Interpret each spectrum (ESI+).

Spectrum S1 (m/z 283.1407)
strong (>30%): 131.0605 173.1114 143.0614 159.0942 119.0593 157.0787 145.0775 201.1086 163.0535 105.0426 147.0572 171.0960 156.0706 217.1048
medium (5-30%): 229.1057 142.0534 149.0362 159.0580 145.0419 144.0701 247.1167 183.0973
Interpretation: Ion formula probably C12H19N4O4+. This ion alone may not settle the call. Elutes at 2.7 min.

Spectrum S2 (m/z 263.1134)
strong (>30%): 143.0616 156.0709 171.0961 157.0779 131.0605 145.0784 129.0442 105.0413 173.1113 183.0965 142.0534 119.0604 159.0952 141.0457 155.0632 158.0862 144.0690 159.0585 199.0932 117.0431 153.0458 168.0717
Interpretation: Ion formula probably C12H15N4O3+. This ion alone may not settle the call. Some main peaks are unassigned, so the spectrum may be mixed. Elutes at 2.7 min.

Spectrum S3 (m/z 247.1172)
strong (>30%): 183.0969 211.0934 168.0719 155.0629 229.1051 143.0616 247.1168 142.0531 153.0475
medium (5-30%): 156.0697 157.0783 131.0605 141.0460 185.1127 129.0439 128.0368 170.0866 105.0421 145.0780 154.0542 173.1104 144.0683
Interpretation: Mass differences fit H2O to 229.1051. By mass alone: 131.0605 C8H7N2+, 129.0439 C8H5N2+. Elutes at 2.7 min.

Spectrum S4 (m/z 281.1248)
strong (>30%): 120.0549 [C6H6N3+]
medium (5-30%): 131.0604 [C8H7N2+] 143.0617 119.0589 157.0786 173.1121 105.0421 145.0774 171.0954 159.0947 156.0710 103.0261 129.0443 [C8H5N2+] 142.0538 121.0581 159.0582 199.0929 185.1125 217.1050 155.0639 183.0961 201.1093
Interpretation: Ion C12H17N4O4+, likely [M+H]+ of C12H16N4O4; structure open. Elutes at 2.8 min.
Candidates, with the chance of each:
- Olaquindox, Cc1c(C(=O)NCCO)[n+](=O)c2ccccc2n1[O-] as [M+NH4]+: 0.07
- CC(C)C(Nc1cc(C(N)=O)ccc1[N+](=O)[O-])C(N)=O as [M+H]+: 0.03
- other: 0.90

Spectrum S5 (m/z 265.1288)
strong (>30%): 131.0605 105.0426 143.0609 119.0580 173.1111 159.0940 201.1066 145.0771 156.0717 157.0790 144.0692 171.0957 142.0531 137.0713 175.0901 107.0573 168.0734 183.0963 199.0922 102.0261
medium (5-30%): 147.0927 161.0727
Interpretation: Ion formula probably C12H17N4O3+. Elutes at 2.8 min.

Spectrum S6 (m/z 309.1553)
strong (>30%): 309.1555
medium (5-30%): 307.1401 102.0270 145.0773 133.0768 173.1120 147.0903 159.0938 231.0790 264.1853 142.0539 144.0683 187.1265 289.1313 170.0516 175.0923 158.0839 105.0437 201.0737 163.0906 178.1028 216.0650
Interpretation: No confident match or formula. Elutes at 2.8 min.

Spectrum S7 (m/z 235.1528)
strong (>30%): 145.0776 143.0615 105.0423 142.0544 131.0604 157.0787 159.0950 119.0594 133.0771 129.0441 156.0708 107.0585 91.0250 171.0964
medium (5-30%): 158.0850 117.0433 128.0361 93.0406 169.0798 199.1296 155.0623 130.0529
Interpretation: Not annotated. Elutes at 2.8 min.

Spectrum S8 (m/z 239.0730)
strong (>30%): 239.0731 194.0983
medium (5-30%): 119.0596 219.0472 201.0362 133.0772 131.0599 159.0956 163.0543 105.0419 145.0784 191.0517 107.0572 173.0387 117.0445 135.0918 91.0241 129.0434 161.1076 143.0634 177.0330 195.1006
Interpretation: By mass alone: 161.1076 C10H13N2+. Elutes at 2.8 min.

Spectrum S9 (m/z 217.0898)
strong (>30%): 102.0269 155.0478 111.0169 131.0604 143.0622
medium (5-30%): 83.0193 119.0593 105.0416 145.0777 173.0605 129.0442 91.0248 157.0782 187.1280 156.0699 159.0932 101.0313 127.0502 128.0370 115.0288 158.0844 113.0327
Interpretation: No confident match or formula. Elutes at 2.8 min.

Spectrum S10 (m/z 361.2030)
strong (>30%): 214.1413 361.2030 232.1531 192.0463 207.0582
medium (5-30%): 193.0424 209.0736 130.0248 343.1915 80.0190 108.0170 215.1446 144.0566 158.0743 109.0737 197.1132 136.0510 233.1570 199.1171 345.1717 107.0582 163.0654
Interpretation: Mass differences fit H2O to 343.1915. Elutes at 2.8 min.

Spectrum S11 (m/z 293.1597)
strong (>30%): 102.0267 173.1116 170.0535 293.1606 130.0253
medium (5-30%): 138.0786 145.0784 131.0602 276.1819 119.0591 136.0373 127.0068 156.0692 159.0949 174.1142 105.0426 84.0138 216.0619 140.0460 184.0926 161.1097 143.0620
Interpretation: By mass alone: 131.0602 C8H7N2+. Elutes at 2.9 min.

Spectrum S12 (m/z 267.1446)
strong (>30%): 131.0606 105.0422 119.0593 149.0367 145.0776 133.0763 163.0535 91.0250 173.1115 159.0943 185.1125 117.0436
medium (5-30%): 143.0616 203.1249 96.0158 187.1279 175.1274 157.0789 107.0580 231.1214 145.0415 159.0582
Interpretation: By mass alone: 133.0763 C8H9N2+, 131.0606 C8H7N2+. Elutes at 2.9 min.

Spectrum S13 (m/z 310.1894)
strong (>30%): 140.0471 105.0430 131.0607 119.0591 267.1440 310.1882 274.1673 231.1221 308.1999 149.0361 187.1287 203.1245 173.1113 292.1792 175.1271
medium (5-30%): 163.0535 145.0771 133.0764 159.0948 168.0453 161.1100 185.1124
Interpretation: Mass differences fit H2O to 292.1792, 2 H2O to 274.1673. By mass alone: 133.0764 C8H9N2+, 131.0607 C8H7N2+. Elutes at 2.9 min.

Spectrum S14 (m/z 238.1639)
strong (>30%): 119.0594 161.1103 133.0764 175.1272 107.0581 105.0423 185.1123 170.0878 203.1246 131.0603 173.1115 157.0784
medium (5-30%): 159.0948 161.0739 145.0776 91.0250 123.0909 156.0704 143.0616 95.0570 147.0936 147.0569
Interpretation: By mass alone: 123.0909 C7H11N2+. Elutes at 3.0 min.

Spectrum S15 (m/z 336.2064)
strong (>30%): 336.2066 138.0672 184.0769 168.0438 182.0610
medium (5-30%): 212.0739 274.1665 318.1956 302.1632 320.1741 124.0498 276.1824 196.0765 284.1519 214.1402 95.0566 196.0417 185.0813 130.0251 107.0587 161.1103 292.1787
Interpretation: Mass differences fit H2O to 318.1956. By mass alone: 124.0498 C5H6N3O+. Elutes at 3.0 min.

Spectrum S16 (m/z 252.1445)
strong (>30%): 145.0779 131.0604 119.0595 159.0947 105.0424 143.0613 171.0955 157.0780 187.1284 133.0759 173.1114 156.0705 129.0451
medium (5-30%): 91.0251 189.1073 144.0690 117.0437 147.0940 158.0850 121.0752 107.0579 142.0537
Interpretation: By mass alone: 133.0759 C8H9N2+, 131.0604 C8H7N2+, 121.0752 C7H9N2+, 119.0595 C7H7N2+. Elutes at 3.0 min.

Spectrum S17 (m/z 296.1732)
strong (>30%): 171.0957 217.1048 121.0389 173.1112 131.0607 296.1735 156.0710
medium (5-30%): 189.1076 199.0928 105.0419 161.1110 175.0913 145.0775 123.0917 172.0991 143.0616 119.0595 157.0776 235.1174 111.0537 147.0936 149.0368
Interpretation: By mass alone: 131.0607 C8H7N2+, 123.0917 C7H11N2+, 119.0595 C7H7N2+. Elutes at 3.0 min.

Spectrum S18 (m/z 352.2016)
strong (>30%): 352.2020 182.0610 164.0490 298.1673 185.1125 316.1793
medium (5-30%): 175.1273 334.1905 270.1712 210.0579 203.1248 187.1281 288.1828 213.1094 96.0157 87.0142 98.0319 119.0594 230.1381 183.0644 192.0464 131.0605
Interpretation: Mass differences fit H2O to 334.1905, 2 H2O to 316.1793. By mass alone: 131.0605 C8H7N2+. Candidate ion formulas, none certain: C21H26N3O2+ 0.43. Elutes at 3.0 min.

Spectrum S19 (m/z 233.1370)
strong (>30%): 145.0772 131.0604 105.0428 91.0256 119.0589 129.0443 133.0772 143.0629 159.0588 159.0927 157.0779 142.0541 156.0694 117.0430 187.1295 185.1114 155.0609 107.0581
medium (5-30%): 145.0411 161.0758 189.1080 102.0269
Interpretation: Unassigned. Elutes at 3.1 min.

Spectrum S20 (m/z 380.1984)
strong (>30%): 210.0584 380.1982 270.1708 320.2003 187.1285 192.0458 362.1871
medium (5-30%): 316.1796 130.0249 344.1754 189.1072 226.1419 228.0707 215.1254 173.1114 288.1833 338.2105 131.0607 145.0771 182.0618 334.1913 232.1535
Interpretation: Mass differences fit H2O to 362.1871, 2 H2O to 344.1754, CH2O2 to 334.1913. By mass alone: 131.0607 C8H7N2+. Elutes at 3.1 min.

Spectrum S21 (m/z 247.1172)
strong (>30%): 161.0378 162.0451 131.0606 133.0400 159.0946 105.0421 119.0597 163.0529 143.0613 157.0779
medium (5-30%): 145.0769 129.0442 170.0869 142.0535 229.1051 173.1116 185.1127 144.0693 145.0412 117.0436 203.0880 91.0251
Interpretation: Mass differences fit H2O to 229.1051. By mass alone: 131.0606 C8H7N2+, 129.0442 C8H5N2+, 119.0597 C7H7N2+. Elutes at 3.1 min.

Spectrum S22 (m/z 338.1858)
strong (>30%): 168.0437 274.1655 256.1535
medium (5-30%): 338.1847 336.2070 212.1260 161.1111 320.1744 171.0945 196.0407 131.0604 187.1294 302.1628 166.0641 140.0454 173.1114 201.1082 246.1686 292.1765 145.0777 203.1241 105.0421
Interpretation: Mass differences fit H2O to 320.1744, 2 H2O to 302.1628. By mass alone: 140.0454 C5H6N3O2+, 131.0604 C8H7N2+. Elutes at 3.1 min.

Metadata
Sample origin: Russula americana or rhodocephala
Instrument: impact HD
Study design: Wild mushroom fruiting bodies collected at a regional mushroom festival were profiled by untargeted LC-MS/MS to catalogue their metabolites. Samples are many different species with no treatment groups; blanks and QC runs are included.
Extract: methanol
Material: mushroom fruiting body tissue
Setting: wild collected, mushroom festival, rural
Title: Mount Pisgah Mushrooms 2019 Samples
